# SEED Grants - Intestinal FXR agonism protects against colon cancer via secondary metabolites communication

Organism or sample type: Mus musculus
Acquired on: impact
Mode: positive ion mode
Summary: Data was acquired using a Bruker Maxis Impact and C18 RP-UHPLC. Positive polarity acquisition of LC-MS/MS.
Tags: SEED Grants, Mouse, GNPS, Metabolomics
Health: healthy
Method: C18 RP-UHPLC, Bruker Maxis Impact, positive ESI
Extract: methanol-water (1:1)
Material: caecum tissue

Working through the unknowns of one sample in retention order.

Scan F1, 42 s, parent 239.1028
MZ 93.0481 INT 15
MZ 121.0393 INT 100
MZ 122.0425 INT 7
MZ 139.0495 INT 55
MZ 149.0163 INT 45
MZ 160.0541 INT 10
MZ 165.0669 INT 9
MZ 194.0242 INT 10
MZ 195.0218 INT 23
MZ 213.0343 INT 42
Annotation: Best ion formula, uncertain: C11H15N2O4+. Estimated probability 0.80.
Peak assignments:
121.0393: C6H5N2O+
139.0495: C6H7N2O2+

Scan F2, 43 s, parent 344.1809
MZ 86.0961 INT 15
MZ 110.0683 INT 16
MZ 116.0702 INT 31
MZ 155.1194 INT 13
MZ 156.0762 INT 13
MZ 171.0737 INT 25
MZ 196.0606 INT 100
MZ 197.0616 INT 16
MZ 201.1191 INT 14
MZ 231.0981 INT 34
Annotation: Best ion formula, uncertain: C15H26N3O6+. Estimated probability 0.77.
Ranked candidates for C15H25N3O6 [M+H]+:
Leu-Asp-Pro, CC(C)CC(N)C(=O)NC(CC(=O)O)C(=O)N1CCCC1C(=O)O (0.13)
Ile-Asp-Pro, CCC(C)C(N)C(=O)NC(CC(=O)O)C(=O)N1CCCC1C(=O)O (0.08)
CC(C)CC(NC(=O)CC(N)C(=O)N1CCCC1C(=O)O)C(=O)O (in silico) (0.03)
Asp-Ile-Pro, CCC(C)C(NC(=O)C(N)CC(=O)O)C(=O)N1CCCC1C(=O)O (0.03)
something else (0.73)
Peak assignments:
86.0961: C5H12N+
116.0702: C5H10NO2+
156.0762: C6H10N3O2+
196.0606: C9H10NO4+
231.0981: C9H15N2O5+

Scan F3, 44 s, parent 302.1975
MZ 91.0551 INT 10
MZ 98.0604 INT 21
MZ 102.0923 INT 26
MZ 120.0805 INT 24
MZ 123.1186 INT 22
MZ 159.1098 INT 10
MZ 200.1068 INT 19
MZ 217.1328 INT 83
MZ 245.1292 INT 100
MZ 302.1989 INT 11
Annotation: Low-mass fragments fit 98.0604 C5H8NO+. No confident formula. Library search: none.

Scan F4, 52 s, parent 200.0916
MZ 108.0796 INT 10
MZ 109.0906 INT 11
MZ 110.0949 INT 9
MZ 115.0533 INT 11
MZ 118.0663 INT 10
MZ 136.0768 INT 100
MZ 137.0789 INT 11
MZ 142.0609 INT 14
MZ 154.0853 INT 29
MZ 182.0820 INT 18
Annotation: Composition C9H14NO4+; not identified further. This ion alone may not settle the call.

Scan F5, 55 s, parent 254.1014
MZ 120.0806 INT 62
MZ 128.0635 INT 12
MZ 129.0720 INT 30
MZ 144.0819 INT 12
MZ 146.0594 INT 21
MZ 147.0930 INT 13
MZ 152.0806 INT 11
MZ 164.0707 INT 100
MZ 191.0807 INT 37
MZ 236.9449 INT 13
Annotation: Low-mass fragments fit 120.0806 C8H10N+. No confident formula. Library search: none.

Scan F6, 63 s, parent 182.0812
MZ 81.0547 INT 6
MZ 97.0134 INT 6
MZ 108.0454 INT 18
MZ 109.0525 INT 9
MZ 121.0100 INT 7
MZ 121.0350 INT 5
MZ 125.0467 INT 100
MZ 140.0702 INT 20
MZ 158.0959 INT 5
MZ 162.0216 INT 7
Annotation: Ion C9H12NO3+, likely [M+H]+ of C9H11NO3; structure open. A better scan would help confirm this. Estimated probability 0.76.
Peak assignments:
108.0454: C6H6NO+ (loss of C3H6O2)
125.0467: C6H7NO2+•
140.0702: C7H10NO2+ (loss of C2H2O)

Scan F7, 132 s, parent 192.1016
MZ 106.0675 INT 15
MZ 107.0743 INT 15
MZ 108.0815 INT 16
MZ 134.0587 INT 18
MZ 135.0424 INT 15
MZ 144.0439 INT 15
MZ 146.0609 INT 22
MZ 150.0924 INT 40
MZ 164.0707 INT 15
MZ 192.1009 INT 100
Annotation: Composition C11H14NO2+; not identified further. A better scan would help confirm this.

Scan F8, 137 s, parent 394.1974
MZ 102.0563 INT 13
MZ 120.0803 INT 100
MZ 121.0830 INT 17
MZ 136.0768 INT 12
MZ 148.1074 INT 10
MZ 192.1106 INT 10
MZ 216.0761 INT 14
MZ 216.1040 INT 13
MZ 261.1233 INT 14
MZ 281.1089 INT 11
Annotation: Best ion formula, uncertain: C19H28N3O6+. Estimated probability 0.54.
Peak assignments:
120.0803: C8H10N+
148.1074: C5H14N3O2+
216.0761: C11H10N3O2+
261.1233: C14H17N2O3+

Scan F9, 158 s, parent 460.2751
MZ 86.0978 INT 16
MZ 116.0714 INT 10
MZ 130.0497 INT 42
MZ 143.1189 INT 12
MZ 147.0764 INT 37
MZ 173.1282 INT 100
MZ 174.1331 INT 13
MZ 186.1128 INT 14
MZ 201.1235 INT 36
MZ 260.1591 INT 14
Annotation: Best ion formula, uncertain: C20H38N5O7+. A better scan would help confirm this. Estimated probability 0.75.
Peak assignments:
116.0714: C5H10NO2+
130.0497: C5H8NO3+
143.1189: C7H15N2O+
147.0764: C5H11N2O3+
173.1282: C8H17N2O2+
186.1128: C9H16NO3+
201.1235: C9H17N2O3+

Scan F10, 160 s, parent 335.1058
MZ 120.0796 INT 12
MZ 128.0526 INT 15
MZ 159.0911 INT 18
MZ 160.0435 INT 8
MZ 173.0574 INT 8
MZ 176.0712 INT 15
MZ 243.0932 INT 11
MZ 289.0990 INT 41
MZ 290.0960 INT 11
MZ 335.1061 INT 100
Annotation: Composition C16H19N2O4S+; not identified further.

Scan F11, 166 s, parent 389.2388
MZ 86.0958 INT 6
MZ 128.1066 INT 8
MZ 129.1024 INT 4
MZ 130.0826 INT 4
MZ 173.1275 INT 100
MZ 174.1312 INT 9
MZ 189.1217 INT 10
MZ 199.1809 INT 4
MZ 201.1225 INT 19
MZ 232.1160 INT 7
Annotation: Best ion formula, uncertain: C17H33N4O6+. A better scan would help confirm this. Estimated probability 0.77.
Peak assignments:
86.0958: C5H12N+
128.1066: C7H14NO+
129.1024: C6H13N2O+
173.1275: C8H17N2O2+
199.1809: C11H23N2O+
201.1225: C9H17N2O3+

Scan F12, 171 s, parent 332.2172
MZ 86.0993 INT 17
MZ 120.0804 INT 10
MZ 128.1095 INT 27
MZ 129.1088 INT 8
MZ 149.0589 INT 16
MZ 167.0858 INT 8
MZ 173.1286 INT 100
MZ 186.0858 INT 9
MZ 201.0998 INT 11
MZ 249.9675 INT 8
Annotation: Ion C15H30N3O5+, likely [M+H]+ of C15H29N3O5; structure open. Class: Carboxylic acids and derivatives. A better scan would help confirm this. Estimated probability 0.92.
Peak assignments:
120.0804: C8H10N+
149.0589: C9H9O2+
167.0858: C13H11+
173.1286: C8H17N2O2+

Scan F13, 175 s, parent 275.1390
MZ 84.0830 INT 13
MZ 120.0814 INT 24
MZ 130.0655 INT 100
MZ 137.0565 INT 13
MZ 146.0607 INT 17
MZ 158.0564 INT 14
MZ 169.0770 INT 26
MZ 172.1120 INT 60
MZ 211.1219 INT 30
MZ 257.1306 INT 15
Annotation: Ion C15H19N2O3+, likely [M+H]+ of C15H18N2O3; structure open. Estimated probability 0.81.
Peak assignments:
120.0814: C8H10N+
130.0655: C9H8N+
146.0607: C9H8NO+
169.0770: C11H9N2+
172.1120: C12H14N+

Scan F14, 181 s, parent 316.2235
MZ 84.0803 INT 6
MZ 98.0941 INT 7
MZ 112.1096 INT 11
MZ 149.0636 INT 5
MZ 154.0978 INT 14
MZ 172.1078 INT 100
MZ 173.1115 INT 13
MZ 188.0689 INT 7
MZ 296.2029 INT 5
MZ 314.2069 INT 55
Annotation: Best ion formula, uncertain: C15H30N3O4+. A better scan would help confirm this. Estimated probability 0.51.
Peak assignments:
84.0803: C5H10N+
154.0978: C7H12N3O+
172.1078: C7H14N3O2+

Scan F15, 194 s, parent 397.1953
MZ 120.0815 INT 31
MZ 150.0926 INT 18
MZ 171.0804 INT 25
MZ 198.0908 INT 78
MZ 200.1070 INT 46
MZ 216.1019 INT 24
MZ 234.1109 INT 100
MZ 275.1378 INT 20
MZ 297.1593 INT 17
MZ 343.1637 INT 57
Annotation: Neutral losses: 3 H2O to 343.1637. No confident formula. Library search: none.

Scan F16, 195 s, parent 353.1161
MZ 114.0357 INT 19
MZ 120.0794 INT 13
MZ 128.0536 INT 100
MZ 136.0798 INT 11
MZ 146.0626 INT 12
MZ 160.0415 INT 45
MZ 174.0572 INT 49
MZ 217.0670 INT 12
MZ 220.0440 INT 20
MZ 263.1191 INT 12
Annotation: Best ion formula, uncertain: C16H21N2O5S+.

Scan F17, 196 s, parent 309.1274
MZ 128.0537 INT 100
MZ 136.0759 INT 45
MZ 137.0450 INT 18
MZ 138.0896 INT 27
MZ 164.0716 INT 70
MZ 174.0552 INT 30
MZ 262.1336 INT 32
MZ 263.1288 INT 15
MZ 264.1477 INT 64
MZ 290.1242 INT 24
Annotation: [M+H]+ of C15H20N2O3S; best candidate, uncertain: benzylpenilloic acid, CC1(C)SC(CNC(=O)Cc2ccccc2)NC1C(=O)O. A better scan would help confirm this. Estimated probability 0.68.
Ranked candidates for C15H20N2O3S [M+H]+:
benzylpenilloic acid, CC1(C)SC(CNC(=O)Cc2ccccc2)NC1C(=O)O (0.68)
something else (0.32)
Peak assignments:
128.0537: C6H10NS+
136.0759: C8H10NO+
164.0716: C9H10NO2+
174.0552: C10H8NO2+
264.1477: C14H20N2O3+•

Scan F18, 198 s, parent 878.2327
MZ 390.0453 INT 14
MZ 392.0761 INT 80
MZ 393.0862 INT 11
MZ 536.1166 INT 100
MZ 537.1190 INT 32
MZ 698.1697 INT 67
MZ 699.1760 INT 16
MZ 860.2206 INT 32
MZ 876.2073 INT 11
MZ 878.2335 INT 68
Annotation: Neutral losses: H2O to 860.2206, C6H12O6 to 698.1697. No confident formula. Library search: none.

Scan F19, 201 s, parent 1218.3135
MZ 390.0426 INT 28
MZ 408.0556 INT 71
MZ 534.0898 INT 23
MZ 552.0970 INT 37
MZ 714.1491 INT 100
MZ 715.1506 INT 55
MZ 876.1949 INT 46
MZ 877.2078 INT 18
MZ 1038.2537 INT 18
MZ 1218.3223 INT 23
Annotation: Neutral losses: C6H12O6 to 1038.2537. No confident formula. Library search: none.

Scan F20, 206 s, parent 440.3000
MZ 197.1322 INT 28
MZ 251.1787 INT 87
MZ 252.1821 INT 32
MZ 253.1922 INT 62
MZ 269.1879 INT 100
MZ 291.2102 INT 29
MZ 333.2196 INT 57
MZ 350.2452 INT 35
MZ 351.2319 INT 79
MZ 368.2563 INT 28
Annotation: Best ion formula, uncertain: C24H42NO6+.

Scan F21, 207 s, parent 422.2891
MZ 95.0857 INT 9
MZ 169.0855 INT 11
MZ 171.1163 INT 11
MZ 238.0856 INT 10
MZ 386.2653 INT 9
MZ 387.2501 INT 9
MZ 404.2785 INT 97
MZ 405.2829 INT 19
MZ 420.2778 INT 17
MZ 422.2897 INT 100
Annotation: Best ion formula, uncertain: C24H40NO5+. Estimated probability 0.86.
Peak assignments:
95.0857: C7H11+
169.0855: C9H13O3+
171.1163: C13H15+
404.2785: C24H38NO4+ (loss of H2O)
422.2897: C24H40NO5+ (precursor)

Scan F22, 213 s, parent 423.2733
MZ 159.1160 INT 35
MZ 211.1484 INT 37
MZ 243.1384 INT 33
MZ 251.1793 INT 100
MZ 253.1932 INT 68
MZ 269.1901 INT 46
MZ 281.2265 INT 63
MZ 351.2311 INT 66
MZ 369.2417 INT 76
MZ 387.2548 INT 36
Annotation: Ion C24H39O6+, likely [M+H]+ of C24H38O6; structure open. Class: Steroids and steroid derivatives. Estimated probability 0.92.
Peak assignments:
159.1160: C12H15+
211.1484: C16H19+
281.2265: C21H29+
351.2311: C24H31O2+ (loss of H8O4)
369.2417: C24H33O3+ (loss of 3 H2O)

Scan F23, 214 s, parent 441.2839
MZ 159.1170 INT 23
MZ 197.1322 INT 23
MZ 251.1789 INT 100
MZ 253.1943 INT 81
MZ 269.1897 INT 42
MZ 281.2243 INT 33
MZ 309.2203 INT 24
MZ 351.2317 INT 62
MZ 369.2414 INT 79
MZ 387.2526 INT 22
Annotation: Best ion formula, uncertain: C24H41O7+. This ion alone may not settle the call.

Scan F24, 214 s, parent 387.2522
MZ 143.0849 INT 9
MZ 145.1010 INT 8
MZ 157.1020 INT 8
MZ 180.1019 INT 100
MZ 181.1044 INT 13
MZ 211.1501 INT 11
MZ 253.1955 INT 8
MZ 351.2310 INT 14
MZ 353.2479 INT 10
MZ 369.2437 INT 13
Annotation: Best ion formula, uncertain: C24H35O4+. Some main peaks are unassigned, so the spectrum may be mixed.

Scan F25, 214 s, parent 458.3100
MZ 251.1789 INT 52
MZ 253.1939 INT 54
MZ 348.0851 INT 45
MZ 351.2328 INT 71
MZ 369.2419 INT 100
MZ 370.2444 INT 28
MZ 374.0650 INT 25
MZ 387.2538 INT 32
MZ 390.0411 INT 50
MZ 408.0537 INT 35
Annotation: Best ion formula, uncertain: C24H44NO7+. Some main peaks are unassigned, so the spectrum may be mixed.

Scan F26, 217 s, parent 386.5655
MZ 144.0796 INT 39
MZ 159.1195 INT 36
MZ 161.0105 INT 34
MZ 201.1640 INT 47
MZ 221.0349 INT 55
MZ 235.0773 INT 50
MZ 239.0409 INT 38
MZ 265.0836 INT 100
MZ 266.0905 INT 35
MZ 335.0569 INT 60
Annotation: No confident formula. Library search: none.

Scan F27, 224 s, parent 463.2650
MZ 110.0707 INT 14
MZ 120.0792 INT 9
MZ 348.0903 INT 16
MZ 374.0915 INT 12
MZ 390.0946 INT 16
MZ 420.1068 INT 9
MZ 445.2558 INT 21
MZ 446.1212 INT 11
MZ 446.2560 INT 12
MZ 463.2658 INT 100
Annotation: Neutral losses: H2O to 445.2558. Low-mass fragments fit 110.0707 C5H8N3+. No confident formula. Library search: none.

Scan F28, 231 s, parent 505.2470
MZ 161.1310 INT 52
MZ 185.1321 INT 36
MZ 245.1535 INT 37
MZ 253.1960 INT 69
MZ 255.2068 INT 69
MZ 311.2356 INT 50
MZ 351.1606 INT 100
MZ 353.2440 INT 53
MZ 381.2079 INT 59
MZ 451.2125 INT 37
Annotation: No confident formula. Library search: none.

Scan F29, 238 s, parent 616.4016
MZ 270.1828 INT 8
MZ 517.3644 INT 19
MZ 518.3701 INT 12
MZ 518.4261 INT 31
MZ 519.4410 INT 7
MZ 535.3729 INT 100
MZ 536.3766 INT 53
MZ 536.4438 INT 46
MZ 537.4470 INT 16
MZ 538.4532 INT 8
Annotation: Neutral losses: SO3 to 536.4438, H3PO4 to 518.4261. No confident formula. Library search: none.

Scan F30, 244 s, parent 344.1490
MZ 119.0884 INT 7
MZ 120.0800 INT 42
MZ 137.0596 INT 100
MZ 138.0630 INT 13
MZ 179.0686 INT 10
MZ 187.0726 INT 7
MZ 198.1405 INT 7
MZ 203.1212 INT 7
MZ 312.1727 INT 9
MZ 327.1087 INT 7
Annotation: Ion C19H22NO5+, likely [M+H]+ of C19H21NO5; structure open. Estimated probability 0.78.
Peak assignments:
120.0800: C8H10N+
137.0596: C8H9O2+

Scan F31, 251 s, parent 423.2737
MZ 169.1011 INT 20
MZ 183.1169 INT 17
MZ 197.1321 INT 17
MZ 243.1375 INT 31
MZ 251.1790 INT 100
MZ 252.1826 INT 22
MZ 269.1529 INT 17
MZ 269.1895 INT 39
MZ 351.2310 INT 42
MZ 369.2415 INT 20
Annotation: Ion C24H39O6+, likely [M+H]+ of C24H38O6; structure open. Some main peaks are unassigned, so the spectrum may be mixed.

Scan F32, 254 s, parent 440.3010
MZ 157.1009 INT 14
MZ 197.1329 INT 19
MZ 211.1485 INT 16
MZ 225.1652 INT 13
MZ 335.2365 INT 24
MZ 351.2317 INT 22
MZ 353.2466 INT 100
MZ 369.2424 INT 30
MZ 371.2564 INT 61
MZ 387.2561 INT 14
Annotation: Best ion formula, uncertain: C24H42NO6+. This ion alone may not settle the call.

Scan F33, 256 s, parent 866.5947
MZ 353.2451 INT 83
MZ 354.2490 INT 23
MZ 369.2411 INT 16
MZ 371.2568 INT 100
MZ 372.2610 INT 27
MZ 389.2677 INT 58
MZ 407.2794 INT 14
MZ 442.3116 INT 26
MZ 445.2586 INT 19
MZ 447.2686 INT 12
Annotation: Best ion formula, uncertain: C48H84NO12+. This ion alone may not settle the call. Estimated probability 0.83.
Peak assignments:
369.2411: C24H33O3+
371.2568: C24H35O3+
389.2677: C24H37O4+
407.2794: C24H39O5+
442.3116: C31H40NO+
445.2586: C26H37O6+
447.2686: C33H35O+

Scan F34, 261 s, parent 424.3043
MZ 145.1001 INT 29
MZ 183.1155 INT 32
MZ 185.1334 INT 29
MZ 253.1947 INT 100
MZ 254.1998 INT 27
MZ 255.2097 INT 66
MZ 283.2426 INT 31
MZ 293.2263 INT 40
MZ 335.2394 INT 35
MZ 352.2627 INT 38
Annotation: No confident formula. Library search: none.
